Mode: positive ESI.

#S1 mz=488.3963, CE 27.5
57.071;68.8% [C4H9+],
67.055;14.8% [C5H7+],
68.944;6.3%,
71.086;5.6% [C5H11+],
80.949;16.0%,
81.071;13.9% [C6H9+],
83.086;8.4% [C6H11+],
85.102;7.3% [C6H13+],
90.977;16.1%,
95.086;43.3% [C7H11+],
96.963;21.7%,
97.102;8.5% [C7H13+],
107.968;8.9%,
109.102;17.7% [C8H13+],
127.112;76.3% [C8H15O+],
139.930;6.8%,
145.123;26.1% [C8H17O2+],
149.118;6.8%,
159.102;14.5% [C8H15O3+],
165.092;7.8% [C10H13O2+],
181.022;6.7%,
198.866;6.4%,
215.093;7.5% [C10H15O5+],
215.128;30.7% [C11H19O4+],
229.262;8.0%,
294.880;8.8%,
313.274;52.5%,
327.004;7.2%,
327.254;100.0% [C19H35O4+ (C8H19NO2 lost)],
358.151;9.5%,
386.781;9.4%,
397.201;6.9%,
453.323;13.0%,
453.358;29.8% [C27H49O5+ (H2O + NH3 lost)],
459.157;7.7%
Interpretation: Best ion formula, uncertain: C27H54NO6+. Retention 2074 s.

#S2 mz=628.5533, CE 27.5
57.071;14.2% [C4H9+],
67.055;9.9% [C5H7+],
69.071;9.3% [C5H9+],
71.086;18.9% [C5H11+],
81.071;24.7% [C6H9+],
83.086;22.2% [C6H11+],
85.102;11.9% [C6H13+],
89.060;8.3%,
93.071;6.2% [C7H9+],
95.086;38.5% [C7H11+],
96.963;13.2%,
96.966;7.2%,
97.102;14.0% [C7H13+],
107.086;8.4% [C8H11+],
109.102;21.9% [C8H13+],
111.117;6.4% [C8H15+],
121.102;9.8%,
123.117;12.1%,
133.086;5.7%,
137.133;7.6% [C10H17+],
147.117;9.4% [C11H15+],
175.149;5.6% [C13H19+],
189.164;5.1% [C14H21+],
229.144;6.1% [C12H21O4+],
245.227;8.5% [C18H29+],
263.238;9.0% [C18H31O+],
288.924;6.6%,
313.274;100.0% [C19H37O3+],
337.274;18.3% [C21H37O3+],
341.306;7.6% [C21H41O3+],
355.213;8.3%,
355.285;10.4% [C21H39O4+],
424.837;15.8%,
467.375;7.0%,
575.506;24.5% [C37H67O4+ (2 H2O + NH3 lost)],
593.514;15.6%
Interpretation: Best ion formula, uncertain: C37H74NO6+. Retention 2074 s.

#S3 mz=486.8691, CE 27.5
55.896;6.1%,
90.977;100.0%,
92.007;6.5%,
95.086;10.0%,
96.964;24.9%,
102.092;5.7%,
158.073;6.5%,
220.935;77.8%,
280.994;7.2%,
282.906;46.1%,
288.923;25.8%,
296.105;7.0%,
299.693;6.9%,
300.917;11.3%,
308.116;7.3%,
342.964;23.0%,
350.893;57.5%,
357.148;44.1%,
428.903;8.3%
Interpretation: Reads as inorganic or metal-containing ion. Confidence 0.80. Retention 2073 s.

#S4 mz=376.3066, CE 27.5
57.071;9.2% [C4H9+],
69.071;8.9% [C5H9+],
81.071;11.1% [C6H9+],
83.086;20.5% [C6H11+],
89.060;17.0%,
90.977;5.6%,
93.071;10.6% [C7H9+],
95.086;37.6% [C7H11+],
96.963;27.0%,
107.086;15.3% [C8H11+],
109.102;24.3% [C8H13+],
121.101;19.7%,
123.117;6.1%,
125.096;7.8% [C8H13O+],
133.086;10.2%,
135.117;100.0%,
137.178;5.9%,
142.094;6.1%,
149.118;6.1%,
149.133;14.0%,
151.097;30.2% [C6H15O4+],
153.128;23.9% [C10H17O+],
164.921;8.1%,
191.180;16.3% [C14H23+ (C6H19NO5 lost)],
203.180;5.9% [C15H23+ (C5H19NO5 lost)],
246.868;6.5%,
284.692;5.8%,
317.760;6.2%,
341.232;11.4%
Interpretation: Best ion formula, uncertain: C20H42NO5+. Confidence 0.67. Retention 2070 s.

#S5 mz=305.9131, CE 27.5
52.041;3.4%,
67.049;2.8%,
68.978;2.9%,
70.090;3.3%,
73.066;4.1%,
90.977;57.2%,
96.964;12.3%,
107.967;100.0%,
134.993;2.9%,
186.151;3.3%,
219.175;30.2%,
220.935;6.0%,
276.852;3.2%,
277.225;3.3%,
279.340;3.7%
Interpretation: Reads as inorganic or metal-containing ion. Confidence 0.80. Retention 2073 s.

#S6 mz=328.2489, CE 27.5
55.055;12.7% [C4H7+],
57.071;35.3% [C4H9+],
66.058;100.0%,
69.071;18.7% [C5H9+],
71.086;29.5% [C5H11+],
81.071;40.9% [C6H9+],
83.086;25.6% [C6H11+],
84.090;14.4%,
89.060;33.8%,
91.055;17.2% [C7H7+],
93.071;13.1% [C7H9+],
95.086;48.0% [C7H11+],
96.964;40.9%,
96.966;11.7%,
98.985;76.0%,
107.086;17.6% [C8H11+],
109.102;19.5% [C8H13+],
113.060;19.3% [C6H9O2+],
123.081;15.5% [C8H11O+],
133.086;26.3%,
133.102;15.1% [C10H13+ (C8H21NO4 lost)],
135.081;26.7% [C9H11O+ (C9H23NO3 lost)],
139.076;27.1% [C8H11O2+ (C10H23NO2 lost)],
141.128;15.2% [C9H17O+ (C9H17NO3 lost)],
143.071;13.8% [C7H11O3+ (C11H23NO lost)],
153.091;14.9% [C9H13O2+ (C9H21NO2 lost)],
159.043;15.8%,
161.133;19.9% [C12H17+ (C6H17NO4 lost)],
164.921;16.5%,
175.148;13.5% [C13H19+ (C5H15NO4 lost)],
193.159;40.5% [C13H21O+ (C5H13NO3 lost)],
209.929;11.9%,
234.040;12.5%,
275.201;68.6% [C18H27O2+ (2 H2O + NH3 lost)],
293.212;53.3% [C18H29O3+ (H2O + NH3 lost)],
326.194;12.1%
Interpretation: Likely formula C18H30O4 ([M+NH4]+, ion C18H34NO4+). Confidence 0.94. Retention 2070 s.

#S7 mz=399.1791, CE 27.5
57.071;61.1% [C4H9+],
69.071;26.0% [C5H9+],
71.086;31.5% [C5H11+],
80.949;100.0%,
81.071;27.8% [C6H9+],
83.086;29.6% [C6H11+],
87.081;15.8% [C5H11O+],
90.977;14.4%,
91.002;15.7% [C2H3O4+],
95.086;16.0% [C7H11+],
96.963;24.2%,
101.097;46.6% [C6H13O+],
109.102;23.4% [C8H13+],
118.905;10.8%,
123.117;14.1%,
129.055;15.4% [C6H9O3+],
130.920;12.1%,
143.011;18.6% [C4H8KO3+],
161.859;13.0%,
199.073;48.1% [C8H16KO3+],
259.747;12.7%,
300.835;27.9%,
309.862;12.1%,
309.988;14.4%,
318.846;30.3%,
360.893;25.0%,
383.156;13.3%
Interpretation: Ion formula C18H32KO7+; adduct and structure open. This ion alone may not settle the call. Confidence 0.97. Retention 2074 s.

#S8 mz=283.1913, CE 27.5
57.071;22.1% [C4H9+],
67.055;15.9% [C5H7+],
69.071;33.0% [C5H9+],
71.086;11.9% [C5H11+],
81.071;40.3% [C6H9+],
83.086;17.1% [C6H11+],
87.081;8.4% [C5H11O+ (C11H16O3 lost)],
89.060;100.0%,
91.055;9.6% [C7H7+ (C9H20O4 lost)],
95.086;54.1% [C7H11+ (C9H16O4 lost)],
96.963;10.7%,
97.102;14.3% [C7H13+ (C9H14O4 lost)],
99.081;10.5% [C6H11O+ (C10H16O3 lost)],
105.034;18.2% [C7H5O+ (C9H22O3 lost)],
107.071;9.2% [C4H11O3+ (C12H16O lost)],
107.086;15.1% [C8H11+ (C8H16O4 lost)],
109.102;26.7% [C8H13+ (C8H14O4 lost)],
113.097;12.6% [C7H13O+ (C9H14O3 lost)],
114.962;8.5%,
121.102;22.5%,
123.117;10.4%,
125.097;9.1% [C8H13O+ (C8H14O3 lost)],
127.112;11.1% [C8H15O+ (C8H12O3 lost)],
133.086;46.3%,
133.101;11.0% [C10H13+ (C6H14O4 lost)],
135.081;9.2% [C9H11O+ (C7H16O3 lost)],
135.117;21.7%,
149.118;19.5%,
149.133;8.5%,
163.112;9.3% [C11H15O+ (C5H12O3 lost)],
165.128;10.1% [C11H17O+ (C5H10O3 lost)],
171.025;9.2%,
219.175;8.8% [C15H23O+ (CH2O2 + H2O lost)],
232.929;14.0%,
247.169;24.1%,
265.180;13.9%
Interpretation: Best ion formula, uncertain: C16H27O4+. Confidence 0.81. The spectrum may be mixed. Retention 2072 s.

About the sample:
Organism or sample type: Homo sapiens
Mass spectrometer: Thermo Q Exactive Orbitrap
Preparation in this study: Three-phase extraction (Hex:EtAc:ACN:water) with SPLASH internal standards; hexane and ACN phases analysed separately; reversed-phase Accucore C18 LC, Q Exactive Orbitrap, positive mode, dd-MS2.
Clinical group: healthy
Extract: hexane phase (neutral lipids)
Material: adipose tissue
Run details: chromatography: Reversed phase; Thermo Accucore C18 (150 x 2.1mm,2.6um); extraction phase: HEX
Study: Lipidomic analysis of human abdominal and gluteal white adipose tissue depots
